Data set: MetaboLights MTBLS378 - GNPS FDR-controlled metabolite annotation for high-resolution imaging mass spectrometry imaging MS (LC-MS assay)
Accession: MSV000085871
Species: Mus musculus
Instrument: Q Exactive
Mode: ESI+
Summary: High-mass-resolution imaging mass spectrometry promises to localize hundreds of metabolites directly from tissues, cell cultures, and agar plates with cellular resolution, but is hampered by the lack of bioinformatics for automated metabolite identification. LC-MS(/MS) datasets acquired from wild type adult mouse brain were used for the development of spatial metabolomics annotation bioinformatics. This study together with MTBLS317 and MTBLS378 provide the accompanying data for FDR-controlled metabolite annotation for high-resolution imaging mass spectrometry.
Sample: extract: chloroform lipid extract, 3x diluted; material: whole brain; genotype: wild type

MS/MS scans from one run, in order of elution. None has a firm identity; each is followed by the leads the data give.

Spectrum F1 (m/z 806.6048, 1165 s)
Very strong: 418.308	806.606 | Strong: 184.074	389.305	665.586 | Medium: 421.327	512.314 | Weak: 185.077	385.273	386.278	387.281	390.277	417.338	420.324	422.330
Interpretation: Best ion formula, uncertain: C47H85NO7P+.
Peaks: 806.606 C47H85NO7P+ precursor | 512.314 C27H47NO6P+ | 417.338 C27H45O3+ | 389.305 C25H41O3+ | 184.074 C5H15NO4P+

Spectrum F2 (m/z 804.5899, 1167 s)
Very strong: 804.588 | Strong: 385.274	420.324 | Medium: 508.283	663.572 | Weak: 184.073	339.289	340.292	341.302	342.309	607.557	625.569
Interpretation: Likely the lipid PE O-42:7 (C47H82NO7P, [M+H]+).
Peaks: 804.588 C47H83NO7P+ precursor | 663.572 C45H75O3+ | 508.283 C27H43NO6P+ | 341.302 C21H41O3+ | 339.289 C21H39O3+ | 184.073 C5H15NO4P+

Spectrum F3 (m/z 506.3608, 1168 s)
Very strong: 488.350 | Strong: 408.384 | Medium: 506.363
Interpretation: C26H53NO6P+; most likely C26H52NO6P as [M+H]+. No structure assigned. Likely class: Sphingolipids.
Peaks: 506.363 C26H53NO6P+ precursor | 488.350 C26H51NO5P+ loss of H2O | 408.384 C26H50NO2+ loss of H3PO4

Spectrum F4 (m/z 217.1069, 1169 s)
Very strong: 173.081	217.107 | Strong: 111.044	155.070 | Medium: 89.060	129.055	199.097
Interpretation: [M+H]+ of C10H16O5; a weak lead is Lactone G (AA-DEG), O=C1CCCCC(=O)OCCOCCO1 or something close to it.
Peaks: 217.107 C10H17O5+ precursor | 199.097 C10H15O4+ loss of H2O | 173.081 C8H13O4+ loss of C2H4O | 155.070 C8H11O3+ loss of C2H6O2 | 129.055 C6H9O3+ loss of C4H8O2 | 111.044 C6H7O2+ | 89.060 C4H9O2+
Chance of each structure: 0.32 Lactone G (AA-DEG), O=C1CCCCC(=O)OCCOCCO1 as [M+H]+ | 0.07 bis(2-hydroxyethyl) hexanedioate, O=C(CCCCC(=O)OCCO)OCCO as [M+H-H2O]+ | 0.06 6-[2-(2-hydroxyethoxy)ethoxy]-6-oxohexanoic acid, O=C(O)CCCCC(=O)OCCOCCO as [M+H-H2O]+ | 0.55 none of these

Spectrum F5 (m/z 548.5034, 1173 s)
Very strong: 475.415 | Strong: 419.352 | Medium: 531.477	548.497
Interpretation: [M+NH4]+ of C35H62O3; probably Irganox 1076, CCCCCCCCCCCCCCCCCCOC(=O)CCc1cc(C(C)(C)C)c(O)c(C(C)(C)C)c1 or a near isomer.
Peaks: 531.477 C35H63O3+ loss of NH3 | 475.415 C31H55O3+ loss of C4H11N | 419.352 C27H47O3+
Chance of each structure for C35H62O3 [M+NH4]+: 0.75 Irganox 1076, CCCCCCCCCCCCCCCCCCOC(=O)CCc1cc(C(C)(C)C)c(O)c(C(C)(C)C)c1 | 0.03 octadecyl 3-(2,3-ditert-butyl-4-hydroxyphenyl)propanoate, CCCCCCCCCCCCCCCCCCOC(=O)CCc1ccc(O)c(C(C)(C)C)c1C(C)(C)C | 0.22 none of these

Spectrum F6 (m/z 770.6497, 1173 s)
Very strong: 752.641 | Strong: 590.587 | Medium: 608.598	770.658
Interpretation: C45H88NO8+; most likely C45H87NO8 as [M+H]+. No structure assigned.
Peaks: 770.658 C45H88NO8+ precursor | 752.641 C45H86NO7+ loss of H2O | 608.598 C39H78NO3+ | 590.587 C39H76NO2+

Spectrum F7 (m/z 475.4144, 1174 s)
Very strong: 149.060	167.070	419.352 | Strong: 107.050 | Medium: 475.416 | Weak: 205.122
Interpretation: [M+H]+ of C31H54O3; a weak lead is octadecyl 3-(3-tert-butyl-4-hydroxyphenyl)propanoate, CCCCCCCCCCCCCCCCCCOC(=O)CCc1ccc(O)c(C(C)(C)C)c1 or something close to it.
Peaks: 475.416 C31H55O3+ precursor | 419.352 C27H47O3+ loss of C4H8 | 205.122 C13H17O2+ | 167.070 C9H11O3+ | 149.060 C9H9O2+ | 107.050 C7H7O+
Chance of each structure for C31H54O3 [M+H]+: 0.35 octadecyl 3-(3-tert-butyl-4-hydroxyphenyl)propanoate, CCCCCCCCCCCCCCCCCCOC(=O)CCc1ccc(O)c(C(C)(C)C)c1 | 0.06 tetradecyl 3-(3,5-ditert-butyl-4-hydroxyphenyl)propanoate, CCCCCCCCCCCCCCOC(=O)CCc1cc(C(C)(C)C)c(O)c(C(C)(C)C)c1 | 0.04 octadecan-2-yl 3-(3-tert-butyl-4-hydroxyphenyl)propanoate, CCCCCCCCCCCCCCCCC(C)OC(=O)CCc1ccc(O)c(C(C)(C)C)c1 | 0.04 octadecyl 3-(2-tert-butyl-4-hydroxyphenyl)propanoate, CCCCCCCCCCCCCCCCCCOC(=O)CCc1ccc(O)cc1C(C)(C)C | 0.51 none of these

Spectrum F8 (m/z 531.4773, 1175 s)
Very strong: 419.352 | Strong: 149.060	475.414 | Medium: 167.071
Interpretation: [M+H]+ of C35H62O3; probably Irganox 1076, CCCCCCCCCCCCCCCCCCOC(=O)CCc1cc(C(C)(C)C)c(O)c(C(C)(C)C)c1 or a near isomer.
Peaks: 475.414 C31H55O3+ loss of C4H8 | 419.352 C27H47O3+ | 167.071 C9H11O3+ | 149.060 C9H9O2+
Chance of each structure for C35H62O3 [M+H]+: 0.48 Irganox 1076, CCCCCCCCCCCCCCCCCCOC(=O)CCc1cc(C(C)(C)C)c(O)c(C(C)(C)C)c1 | 0.52 none of these

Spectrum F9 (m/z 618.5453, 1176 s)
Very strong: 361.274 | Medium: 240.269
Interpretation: Best ion formula, uncertain: C39H72NO4+.
Peaks: 361.274 C23H37O3+ | 240.269 C16H34N+

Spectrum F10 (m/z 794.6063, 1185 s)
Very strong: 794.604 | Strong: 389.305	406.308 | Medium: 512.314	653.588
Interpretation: Best ion formula, uncertain: C46H85NO7P+.
Peaks: 794.604 C46H85NO7P+ precursor | 653.588 C44H77O3+ | 512.314 C27H47NO6P+ | 389.305 C25H41O3+

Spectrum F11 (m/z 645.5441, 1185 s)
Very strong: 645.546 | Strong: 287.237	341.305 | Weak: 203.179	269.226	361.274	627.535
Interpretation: Best ion formula, uncertain: C41H73O5+.
Peaks: 645.546 C41H73O5+ precursor | 627.535 C41H71O4+ loss of H2O | 361.274 C23H37O3+ | 341.305 C21H41O3+ | 287.237 C20H31O+ | 269.226 C20H29+ | 203.179 C15H23+

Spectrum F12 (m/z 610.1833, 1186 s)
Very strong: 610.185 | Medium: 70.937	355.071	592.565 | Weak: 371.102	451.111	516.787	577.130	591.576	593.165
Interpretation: Likely siloxane background ion. This scan alone may not settle the call.

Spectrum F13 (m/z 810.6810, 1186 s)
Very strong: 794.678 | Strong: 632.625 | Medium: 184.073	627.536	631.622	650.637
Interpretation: Best ion formula, uncertain: C48H92NO8+. Much of the strong signal is not assigned to this ion.

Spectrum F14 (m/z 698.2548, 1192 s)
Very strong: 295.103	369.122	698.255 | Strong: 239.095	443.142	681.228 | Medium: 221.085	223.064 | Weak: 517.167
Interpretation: Likely siloxane background ion. This scan alone may not settle the call.

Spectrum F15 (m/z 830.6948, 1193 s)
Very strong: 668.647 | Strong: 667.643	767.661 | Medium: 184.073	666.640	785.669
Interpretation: Mass differences fit CH3NO to 785.669, C6H10O5 to 668.647. No confident formula. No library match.
